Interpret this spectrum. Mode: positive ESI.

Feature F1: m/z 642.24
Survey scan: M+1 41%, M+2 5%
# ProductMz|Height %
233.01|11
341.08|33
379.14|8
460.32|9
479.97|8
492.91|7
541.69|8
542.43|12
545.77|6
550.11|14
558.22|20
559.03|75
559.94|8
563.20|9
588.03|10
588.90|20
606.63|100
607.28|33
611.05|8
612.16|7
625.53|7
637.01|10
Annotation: Tentative composition C29H40NO15+. This spectrum alone may not be enough to confirm it. It comes off at 40.5 min. Collision energy 35.

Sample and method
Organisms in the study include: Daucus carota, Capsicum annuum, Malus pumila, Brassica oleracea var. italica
Instrument: LTQ-FT (Thermo Fisher Scientific)
Sample metadata: tissue: root; isolate: KDRI2022_SE62_KP003; organism: Daucus carota
Study: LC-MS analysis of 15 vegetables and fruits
